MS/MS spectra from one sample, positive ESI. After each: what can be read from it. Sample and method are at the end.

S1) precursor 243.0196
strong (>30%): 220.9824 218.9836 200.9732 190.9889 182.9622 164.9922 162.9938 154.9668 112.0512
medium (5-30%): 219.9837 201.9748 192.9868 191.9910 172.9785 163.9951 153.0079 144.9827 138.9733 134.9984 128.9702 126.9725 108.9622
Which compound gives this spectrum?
Likely inorganic or metal-containing ion. Confidence 0.65. RT 0.8 min.

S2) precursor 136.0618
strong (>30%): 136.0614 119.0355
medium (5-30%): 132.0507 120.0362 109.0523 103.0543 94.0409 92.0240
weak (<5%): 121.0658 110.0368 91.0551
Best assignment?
Ion formula C5H6N5+; adduct and structure open. This scan alone may not settle the call. Confidence 0.98. RT 1.1 min.
Annotated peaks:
- 92.0240 = C4H2N3+ (CH4N2 lost)
- 119.0355 = C5H3N4+ (NH3 lost)
- 136.0614 = C5H6N5+ precursor

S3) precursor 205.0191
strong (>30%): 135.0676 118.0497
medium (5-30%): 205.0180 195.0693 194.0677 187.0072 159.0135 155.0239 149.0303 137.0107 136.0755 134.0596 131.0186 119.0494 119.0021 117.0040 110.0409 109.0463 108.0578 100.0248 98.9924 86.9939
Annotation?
Precursor loses C2H2O3 to 131.0186. No confident formula. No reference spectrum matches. RT 0.9 min.

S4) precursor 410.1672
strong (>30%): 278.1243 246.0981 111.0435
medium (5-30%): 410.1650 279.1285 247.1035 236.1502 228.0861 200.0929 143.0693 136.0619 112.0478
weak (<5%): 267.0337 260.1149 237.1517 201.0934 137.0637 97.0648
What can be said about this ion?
Best ion formula, uncertain: C17H24N5O7+. Confidence 0.51. RT 2.9 min.
Annotated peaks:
- 111.0435 = C6H7O2+
- 136.0619 = C5H6N5+
- 200.0929 = C10H10N5+
- 228.0861 = C10H14NO5+
- 278.1243 = C12H16N5O3+
- 410.1650 = C17H24N5O7+ precursor
Structure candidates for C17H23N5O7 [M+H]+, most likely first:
- 0.24 COC1=COC(CNc2ncnc3c2ncn3C2OC(CO)C(O)C2O)(OC)C1
- 0.08 COC1C=COC1(CNc1ncnc2c1ncn2C1OC(CO)C(O)C1O)OC
- 0.07 COC1=CCC(CNc2ncnc3c2ncn3C2OC(CO)C(O)C2O)(OC)O1
- 0.61 not listed

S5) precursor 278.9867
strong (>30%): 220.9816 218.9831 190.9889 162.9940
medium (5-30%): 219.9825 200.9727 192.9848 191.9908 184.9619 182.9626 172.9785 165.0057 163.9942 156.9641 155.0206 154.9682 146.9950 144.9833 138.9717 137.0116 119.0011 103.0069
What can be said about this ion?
Reads as calcium adduct ion (CaC8H7N4O3S+). Confidence 0.55. RT 0.7 min.

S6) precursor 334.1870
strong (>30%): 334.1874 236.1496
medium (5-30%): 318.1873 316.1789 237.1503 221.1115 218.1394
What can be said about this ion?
Ranked ion formulas (unconfirmed): C15H28NO7+, score 0.60. Top candidate: [M+H]+ of C15H27NO7. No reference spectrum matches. RT 2.4 min.

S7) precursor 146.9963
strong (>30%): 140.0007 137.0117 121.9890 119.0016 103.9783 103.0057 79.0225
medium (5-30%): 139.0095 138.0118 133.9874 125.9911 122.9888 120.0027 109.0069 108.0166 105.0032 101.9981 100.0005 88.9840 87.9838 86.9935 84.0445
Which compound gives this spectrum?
Best ion formula, uncertain: C5H4KN2O+. Possibly formed in the source. Much of the strong signal is not assigned to this ion. RT 0.6 min.

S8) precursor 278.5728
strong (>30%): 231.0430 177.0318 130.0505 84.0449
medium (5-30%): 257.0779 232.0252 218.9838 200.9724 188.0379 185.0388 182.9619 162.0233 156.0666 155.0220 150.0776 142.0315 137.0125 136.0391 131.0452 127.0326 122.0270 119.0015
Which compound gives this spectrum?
No confident formula. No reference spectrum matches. RT 0.8 min.

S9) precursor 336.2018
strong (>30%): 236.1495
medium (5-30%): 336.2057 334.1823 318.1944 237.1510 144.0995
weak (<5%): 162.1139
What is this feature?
Ranked ion formulas (unconfirmed): C15H30NO7+, score 0.79. Top candidate: [M+H]+ of C15H29NO7. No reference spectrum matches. RT 2.1 min.

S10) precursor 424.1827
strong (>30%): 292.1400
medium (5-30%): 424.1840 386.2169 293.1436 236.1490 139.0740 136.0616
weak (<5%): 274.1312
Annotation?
Precursor loses C5H8O4 to 292.1400. Fragments with one fitting formula: 136.0616 C5H6N5+. Ranked ion formulas (unconfirmed): C18H26N5O7+, score 0.08. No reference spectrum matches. RT 3.0 min.

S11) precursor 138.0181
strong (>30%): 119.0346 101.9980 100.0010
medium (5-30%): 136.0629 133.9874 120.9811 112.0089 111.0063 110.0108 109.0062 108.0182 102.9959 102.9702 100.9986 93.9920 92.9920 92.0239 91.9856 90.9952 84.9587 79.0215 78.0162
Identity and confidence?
Precursor loses HCN to 111.0063, 2 H2O to 101.9980. Fragments with one fitting formula: 92.0239 C4H2N3+. No confident formula. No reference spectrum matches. RT 0.7 min.

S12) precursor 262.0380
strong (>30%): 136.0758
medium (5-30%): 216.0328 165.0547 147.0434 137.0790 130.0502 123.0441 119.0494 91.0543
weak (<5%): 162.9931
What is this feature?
[M+H]+ of C9H11NO6S; best candidate, uncertain: tyrosine O-sulfate, NC(Cc1ccc(OS(=O)(=O)O)cc1)C(=O)O. Likely class: Carboxylic acids and derivatives. Confidence 0.65. RT 0.9 min.
Annotated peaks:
- 91.0543 = C7H7+
- 119.0494 = C8H7O+
- 123.0441 = C7H7O2+
- 130.0502 = C5H8NO3+
- 136.0758 = C8H10NO+
- 165.0547 = C9H9O3+ (H3NO3S lost)
- 216.0328 = C8H10NO4S+ (CH2O2 lost)
Structure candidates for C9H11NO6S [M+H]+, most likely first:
- 0.65 tyrosine O-sulfate, NC(Cc1ccc(OS(=O)(=O)O)cc1)C(=O)O
- 0.35 not listed

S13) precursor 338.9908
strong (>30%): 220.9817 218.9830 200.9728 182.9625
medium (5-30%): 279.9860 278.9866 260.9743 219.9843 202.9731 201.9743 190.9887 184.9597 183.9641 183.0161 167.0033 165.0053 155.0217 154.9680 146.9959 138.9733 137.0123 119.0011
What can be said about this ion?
Likely inorganic or metal-containing ion. Confidence 0.80. RT 0.7 min.

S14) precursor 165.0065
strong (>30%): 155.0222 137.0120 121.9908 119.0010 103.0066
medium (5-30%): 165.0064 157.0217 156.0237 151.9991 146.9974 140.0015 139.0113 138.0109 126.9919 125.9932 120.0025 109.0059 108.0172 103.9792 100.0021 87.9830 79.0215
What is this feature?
Best ion formula, uncertain: C5H6KN2O2+. Possibly formed in the source. Much of the strong signal is not assigned to this ion. RT 0.6 min.

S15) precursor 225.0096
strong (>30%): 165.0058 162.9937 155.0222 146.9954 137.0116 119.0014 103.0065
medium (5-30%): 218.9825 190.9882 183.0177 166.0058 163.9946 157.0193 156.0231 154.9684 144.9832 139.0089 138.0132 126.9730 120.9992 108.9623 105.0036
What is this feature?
Likely formula C7H10N2O2S ([M+K]+, ion C7H10KN2O2S+). Confidence 0.77. RT 0.6 min.
Annotated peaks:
- 119.0014 = C4H4KN2+
- 126.9730 = C2H4KN2S+ (C5H6O2 lost)
- 137.0116 = C4H6KN2O+ (C3H4OS lost)
- 139.0089 = C6H5NOS+•
- 144.9832 = C2H6KN2OS+ (C5H4O lost)
- 146.9954 = C5H4KN2O+ (C2H6OS lost)
- 154.9684 = C3H4KN2OS+ (C4H6O lost)
- 155.0222 = C4H8KN2O2+ (C3H2S lost)
- 165.0058 = C5H6KN2O2+ (C2H4S lost)

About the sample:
Organism: Ulva
Mass spectrometer: maXis
Preparation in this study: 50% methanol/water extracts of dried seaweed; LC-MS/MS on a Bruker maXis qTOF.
Extract: 50% methanol/water
Material: seaweed thallus
Data set: Macroalgae samples from Kona, HI
Accession: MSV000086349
